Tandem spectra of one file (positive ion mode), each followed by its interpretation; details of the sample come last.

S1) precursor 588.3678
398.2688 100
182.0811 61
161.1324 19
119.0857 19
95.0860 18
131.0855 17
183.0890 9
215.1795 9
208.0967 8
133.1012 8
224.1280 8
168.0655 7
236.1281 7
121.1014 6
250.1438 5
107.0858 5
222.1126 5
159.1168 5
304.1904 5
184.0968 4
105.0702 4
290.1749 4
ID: Small ions: 161.1324 C12H17+, 159.1168 C12H15+, 133.1012 C10H13+, 131.0855 C10H11+, 121.1014 C9H13+, 119.0857 C9H11+, 107.0858 C8H11+, 95.0860 C7H11+. Ranked ion formulas (unconfirmed): C30H55NO8P+ (100% of fragment height). Retention 7.7 min.

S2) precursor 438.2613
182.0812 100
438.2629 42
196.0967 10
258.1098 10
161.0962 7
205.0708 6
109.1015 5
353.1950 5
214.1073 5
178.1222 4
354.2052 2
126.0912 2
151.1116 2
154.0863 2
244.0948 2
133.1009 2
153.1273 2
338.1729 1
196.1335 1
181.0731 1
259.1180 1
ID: Tentatively Piericidin-A1-CD, CC=C(C)C(O)C(C)C=C(C)C=CCC(C)=CCc1[nH]c(OC)c(OC)c(=O)c1C or a related isomer (C25H37NO4, [M+Na]+). Confidence 0.63. Retention 8.0 min.
Fragment ions: 109.1015: C8H13+; 161.0962: C11H13O+; 178.1222: C11H16NO+; 182.0812: C9H12NO3+; 196.0967: C10H14NO3+; 214.1073: C10H16NO4+; 258.1098: C13H17NNaO3+; 438.2629: C25H37NNaO4+ precursor
Candidates for C25H37NO4 [M+Na]+, with the chance of each: Piericidin-A1-CD, CC=C(C)C(O)C(C)C=C(C)C=CCC(C)=CCc1[nH]c(OC)c(OC)c(=O)c1C (43%); other (57%)

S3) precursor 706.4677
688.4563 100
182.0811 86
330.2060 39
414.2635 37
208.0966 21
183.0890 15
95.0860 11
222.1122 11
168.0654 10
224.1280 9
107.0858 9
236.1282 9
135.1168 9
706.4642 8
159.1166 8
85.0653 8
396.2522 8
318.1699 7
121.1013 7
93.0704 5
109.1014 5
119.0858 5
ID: Ion formula probably C43H64NO7+. Confidence 0.58. Retention 7.8 min.
Fragment ions: 85.0653: C5H9O+; 93.0704: C7H9+; 95.0860: C7H11+; 107.0858: C8H11+; 109.1014: C8H13+; 119.0858: C9H11+; 121.1013: C9H13+; 135.1168: C10H15+; 159.1166: C12H15+; 168.0654: C8H10NO3+; 182.0811: C9H12NO3+; 183.0890: C9H13NO3+•; 208.0966: C11H14NO3+; 222.1122: C12H16NO3+; 224.1280: C12H18NO3+; 236.1282: C13H18NO3+; 318.1699: C18H24NO4+; 330.2060: C20H28NO3+; 396.2522: C25H34NO3+; 414.2635: C25H36NO4+; 688.4563: C43H62NO6+; 706.4642: C43H64NO7+ precursor
Candidates for C43H63NO7 [M+H]+, with the chance of each: Spirolide C, C=C1CCCC2=NCC(C)C(C)CC23CCC(C2C=C(C)C(=O)O2)=C(C)C3C=C(C)C(O)CC2OC3(CCC4(OC(CCC4(C)O)C1)O3)CC2C (28%); other (72%)

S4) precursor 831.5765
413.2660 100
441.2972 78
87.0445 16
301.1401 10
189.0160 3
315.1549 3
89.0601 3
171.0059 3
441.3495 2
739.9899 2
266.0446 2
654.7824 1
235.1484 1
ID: Ion C50H80NaO8+, likely [2M+Na]+ of C25H40O4; structure open. Another ion of the same compound would help confirm this. Confidence 0.77. Retention 7.8 min.
Fragment ions: 87.0445: C4H7O2+; 301.1401: C16H22NaO4+; 413.2660: C24H38NaO4+; 441.2972: C26H42NaO4+

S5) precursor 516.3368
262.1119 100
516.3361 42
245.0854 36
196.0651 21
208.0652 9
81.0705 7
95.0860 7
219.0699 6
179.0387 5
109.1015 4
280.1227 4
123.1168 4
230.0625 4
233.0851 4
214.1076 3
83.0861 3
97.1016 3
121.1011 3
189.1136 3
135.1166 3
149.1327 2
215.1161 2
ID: Ranked ion formulas (unconfirmed): C27H50NO6S+ (96% of fragment height). Assuming C27H50NO6S+: fragments: 262.1119 C11H20NO4S+, 245.0854 C11H17O4S+, 219.0699 C9H15O4S+, 208.0652 C7H14NO4S+, 196.0651 C6H14NO4S+, 109.1015 C8H13+, 95.0860 C7H11+, 81.0705 C6H9+. Retention 7.9 min.

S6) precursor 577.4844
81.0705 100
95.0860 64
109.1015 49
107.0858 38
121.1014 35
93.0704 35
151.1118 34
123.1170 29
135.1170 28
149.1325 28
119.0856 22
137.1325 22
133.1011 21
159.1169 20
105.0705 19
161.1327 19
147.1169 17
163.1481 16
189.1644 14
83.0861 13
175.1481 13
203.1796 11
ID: Ion formula probably C36H65O5+. Another ion of the same compound would help confirm this. Confidence 0.73. Retention 7.6 min.
Fragment ions: 81.0705: C6H9+; 83.0861: C6H11+; 93.0704: C7H9+; 95.0860: C7H11+; 105.0705: C8H9+; 107.0858: C8H11+; 109.1015: C8H13+; 119.0856: C9H11+; 121.1014: C9H13+; 123.1170: C9H15+; 133.1011: C10H13+; 135.1170: C10H15+; 137.1325: C10H17+; 147.1169: C11H15+; 149.1325: C11H17+; 151.1118: C10H15O+; 159.1169: C12H15+; 161.1327: C12H17+; 163.1481: C12H19+; 175.1481: C13H19+; 189.1644: C14H21+; 203.1796: C15H23+

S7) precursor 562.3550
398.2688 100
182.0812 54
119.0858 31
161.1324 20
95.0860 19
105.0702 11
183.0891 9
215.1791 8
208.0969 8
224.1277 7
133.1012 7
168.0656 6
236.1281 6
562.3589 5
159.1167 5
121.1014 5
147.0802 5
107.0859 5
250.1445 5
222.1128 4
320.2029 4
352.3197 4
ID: Small ions: 161.1324 C12H17+, 159.1167 C12H15+, 133.1012 C10H13+, 119.0858 C9H11+, 105.0702 C8H9+, 95.0860 C7H11+. Ranked ion formulas (unconfirmed): C35H48NO5+ (100% of fragment height). Retention 7.6 min.

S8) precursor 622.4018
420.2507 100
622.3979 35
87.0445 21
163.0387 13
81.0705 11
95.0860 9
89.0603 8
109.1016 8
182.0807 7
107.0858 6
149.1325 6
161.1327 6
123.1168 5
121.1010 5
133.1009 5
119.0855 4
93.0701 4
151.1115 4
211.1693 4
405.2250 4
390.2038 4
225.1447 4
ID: Small ions: 161.1327 C12H17+, 149.1325 C11H17+, 109.1016 C8H13+, 107.0858 C8H11+, 95.0860 C7H11+, 89.0603 C4H9O2+, 87.0445 C4H7O2+, 81.0705 C6H9+. Retention 7.7 min.

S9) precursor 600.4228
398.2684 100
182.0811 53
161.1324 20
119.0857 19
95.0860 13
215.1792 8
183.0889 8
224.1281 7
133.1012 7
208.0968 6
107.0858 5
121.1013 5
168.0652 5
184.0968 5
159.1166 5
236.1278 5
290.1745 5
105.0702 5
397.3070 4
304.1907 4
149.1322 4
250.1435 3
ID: Small ions: 161.1324 C12H17+, 133.1012 C10H13+, 121.1013 C9H13+, 119.0857 C9H11+, 107.0858 C8H11+, 95.0860 C7H11+. Ranked ion formulas (unconfirmed): C29H63NO9P+ (100% of fragment height). Retention 7.7 min.

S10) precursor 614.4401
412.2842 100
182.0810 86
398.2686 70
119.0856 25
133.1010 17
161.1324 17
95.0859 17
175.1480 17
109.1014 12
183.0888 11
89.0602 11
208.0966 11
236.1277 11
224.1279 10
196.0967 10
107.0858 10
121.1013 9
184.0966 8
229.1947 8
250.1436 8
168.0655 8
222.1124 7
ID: Small ions: 161.1324 C12H17+, 133.1010 C10H13+, 121.1013 C9H13+, 119.0856 C9H11+, 109.1014 C8H13+, 107.0858 C8H11+, 95.0859 C7H11+, 89.0602 C4H9O2+. Ranked ion formulas (unconfirmed): C37H60NO6+ (100% of fragment height). Retention 7.7 min.

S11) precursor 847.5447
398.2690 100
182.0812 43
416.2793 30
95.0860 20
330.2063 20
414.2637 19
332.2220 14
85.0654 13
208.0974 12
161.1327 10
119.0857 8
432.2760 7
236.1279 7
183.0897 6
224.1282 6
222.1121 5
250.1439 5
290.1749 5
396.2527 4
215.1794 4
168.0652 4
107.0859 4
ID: Small ions: 161.1327 C12H17+, 119.0857 C9H11+, 95.0860 C7H11+, 85.0654 C5H9O+. Retention 7.6 min.

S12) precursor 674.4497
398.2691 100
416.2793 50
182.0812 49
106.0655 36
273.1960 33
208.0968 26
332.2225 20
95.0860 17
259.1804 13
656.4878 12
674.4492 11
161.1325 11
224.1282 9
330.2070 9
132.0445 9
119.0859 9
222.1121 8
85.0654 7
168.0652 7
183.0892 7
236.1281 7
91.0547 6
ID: Small ions: 161.1325 C12H17+, 119.0859 C9H11+, 106.0655 C7H8N+, 95.0860 C7H11+, 91.0547 C7H7+, 85.0654 C5H9O+. Retention 7.9 min.

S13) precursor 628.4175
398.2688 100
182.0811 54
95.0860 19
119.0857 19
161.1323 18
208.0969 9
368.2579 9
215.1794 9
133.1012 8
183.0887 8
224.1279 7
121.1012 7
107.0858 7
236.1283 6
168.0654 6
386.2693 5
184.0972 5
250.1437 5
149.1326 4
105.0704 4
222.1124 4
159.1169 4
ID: Small ions: 161.1323 C12H17+, 133.1012 C10H13+, 121.1012 C9H13+, 119.0857 C9H11+, 107.0858 C8H11+, 95.0860 C7H11+. Ranked ion formulas (unconfirmed): C37H58NO7+ (100% of fragment height). Retention 7.7 min.

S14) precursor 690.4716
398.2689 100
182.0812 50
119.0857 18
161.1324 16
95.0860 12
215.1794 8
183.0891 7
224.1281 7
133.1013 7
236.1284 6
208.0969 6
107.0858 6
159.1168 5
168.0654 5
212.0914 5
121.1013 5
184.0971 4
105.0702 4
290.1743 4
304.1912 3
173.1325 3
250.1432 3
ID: Small ions: 161.1324 C12H17+, 159.1168 C12H15+, 133.1013 C10H13+, 119.0857 C9H11+, 107.0858 C8H11+, 95.0860 C7H11+. Ranked ion formulas (unconfirmed): C36H69NO9P+ (100% of fragment height). Retention 8.0 min.

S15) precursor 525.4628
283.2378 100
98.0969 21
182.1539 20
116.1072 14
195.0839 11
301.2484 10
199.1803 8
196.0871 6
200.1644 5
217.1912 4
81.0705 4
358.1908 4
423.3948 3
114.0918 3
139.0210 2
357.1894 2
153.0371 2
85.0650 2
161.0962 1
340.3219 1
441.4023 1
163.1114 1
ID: Small ions: 98.0969 C6H12N+. Ranked ion formulas (unconfirmed): C31H61N2O4+ (78% of fragment height). Retention 7.5 min.

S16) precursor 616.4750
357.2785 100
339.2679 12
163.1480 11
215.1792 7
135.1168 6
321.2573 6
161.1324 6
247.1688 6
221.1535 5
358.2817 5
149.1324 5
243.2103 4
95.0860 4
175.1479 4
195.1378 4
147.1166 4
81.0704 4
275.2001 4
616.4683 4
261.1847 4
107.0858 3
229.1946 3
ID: Small ions: 163.1480 C12H19+, 161.1324 C12H17+, 135.1168 C10H15+. Ranked ion formulas (unconfirmed): C41H62NO3+ (96% of fragment height). Retention 7.8 min.

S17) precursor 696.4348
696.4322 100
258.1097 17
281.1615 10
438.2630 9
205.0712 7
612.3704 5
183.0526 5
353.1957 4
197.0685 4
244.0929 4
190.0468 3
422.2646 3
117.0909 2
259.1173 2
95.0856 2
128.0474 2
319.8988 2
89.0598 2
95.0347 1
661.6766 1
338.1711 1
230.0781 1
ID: Small ions: 95.0856 C7H11+, 95.0347 C3H3N4+, 89.0598 C4H9O2+. Retention 7.7 min.

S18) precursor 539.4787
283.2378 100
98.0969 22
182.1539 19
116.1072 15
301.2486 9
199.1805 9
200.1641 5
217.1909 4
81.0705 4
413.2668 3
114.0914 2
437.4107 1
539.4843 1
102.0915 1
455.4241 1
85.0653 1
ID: Ion formula probably C32H63N2O4+. Confidence 0.84. Retention 7.7 min.
Fragment ions: 98.0969: C6H12N+; 116.1072: C6H14NO+; 182.1539: C11H20NO+; 199.1805: C11H23N2O+; 200.1641: C11H22NO2+; 217.1909: C11H25N2O2+; 283.2378: C16H31N2O2+; 301.2486: C16H33N2O3+; 539.4843: C32H63N2O4+ precursor
Candidates for C32H62N2O4 [M+H]+, with the chance of each: CCCCCCCCCCCCOC(=O)NC1CCCCC1NC(=O)OCCCCCCCCCCCC (14%); other (86%)

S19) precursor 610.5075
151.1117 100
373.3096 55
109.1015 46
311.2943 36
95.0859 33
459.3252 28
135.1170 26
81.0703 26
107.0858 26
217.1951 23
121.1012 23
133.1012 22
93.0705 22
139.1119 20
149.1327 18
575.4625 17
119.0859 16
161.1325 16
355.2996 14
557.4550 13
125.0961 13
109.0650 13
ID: Small ions: 161.1325 C12H17+, 149.1327 C11H17+, 135.1170 C10H15+, 133.1012 C10H13+, 121.1012 C9H13+, 119.0859 C9H11+, 109.1015 C8H13+, 107.0858 C8H11+, 95.0859 C7H11+, 93.0705 C7H9+, 81.0703 C6H9+. Retention 7.8 min.

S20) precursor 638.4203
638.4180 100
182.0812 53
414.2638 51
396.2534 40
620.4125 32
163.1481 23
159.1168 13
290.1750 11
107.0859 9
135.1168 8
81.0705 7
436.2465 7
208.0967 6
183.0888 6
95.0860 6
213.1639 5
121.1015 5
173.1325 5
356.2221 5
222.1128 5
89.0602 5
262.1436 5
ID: Mass differences fit H2O to 620.4125. Ranked ion formulas (unconfirmed): C42H56NO4+ (100% of fragment height). Top candidate: [M+H]+ of C42H55NO4. Assuming C42H56NO4+: assigned ions: 620.4125 C42H54NO3+, 436.2465 C27H34NO4+, 414.2638 C25H36NO4+, 396.2534 C25H34NO3+, 356.2221 C22H30NO3+, 290.1750 C17H24NO3+, 262.1436 C15H20NO3+, 222.1128 C12H16NO3+, 213.1639 C16H21+, 208.0967 C11H14NO3+, 182.0812 C9H12NO3+, 173.1325 C13H17+, 163.1481 C12H19+, 159.1168 C12H15+, 135.1168 C10H15+, 121.1015 C9H13+, 107.0859 C8H11+, 95.0860 C7H11+, 81.0705 C6H9+. Retention 7.4 min.

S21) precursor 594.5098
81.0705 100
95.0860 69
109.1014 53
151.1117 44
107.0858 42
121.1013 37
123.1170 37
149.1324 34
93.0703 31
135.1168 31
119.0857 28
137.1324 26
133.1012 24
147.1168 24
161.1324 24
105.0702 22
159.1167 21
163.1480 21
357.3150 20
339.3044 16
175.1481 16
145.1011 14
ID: Ion C36H68NO5+, likely [M+NH4]+ of C36H64O5; structure open. Confidence 0.79. Retention 7.6 min.
Fragment ions: 81.0705: C6H9+; 93.0703: C7H9+; 95.0860: C7H11+; 105.0702: C8H9+; 107.0858: C8H11+; 109.1014: C8H13+; 119.0857: C9H11+; 121.1013: C9H13+; 123.1170: C9H15+; 133.1012: C10H13+; 135.1168: C10H15+; 137.1324: C10H17+; 145.1011: C11H13+; 147.1168: C11H15+; 149.1324: C11H17+; 151.1117: C10H15O+; 159.1167: C12H15+; 161.1324: C12H17+; 163.1480: C12H19+; 175.1481: C13H19+

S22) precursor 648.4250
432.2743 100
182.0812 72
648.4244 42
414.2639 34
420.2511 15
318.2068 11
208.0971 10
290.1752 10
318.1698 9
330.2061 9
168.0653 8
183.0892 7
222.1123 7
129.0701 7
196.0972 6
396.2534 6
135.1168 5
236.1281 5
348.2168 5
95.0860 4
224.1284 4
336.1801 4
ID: Small ions: 135.1168 C10H15+, 129.0701 C10H9+. Ranked ion formulas (unconfirmed): C33H63NO9P+ (100% of fragment height); C40H58NO6+ (100% of fragment height). Retention 7.7 min.

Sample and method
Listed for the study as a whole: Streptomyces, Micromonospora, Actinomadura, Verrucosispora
MS platform: Q Exactive
Material: bacterial culture crude extract
Method: Q Exactive, C18, positive mode
Extract: ethyl acetate
Medium: medium A1
Time: 7 days
Strain: PTE-034
Title: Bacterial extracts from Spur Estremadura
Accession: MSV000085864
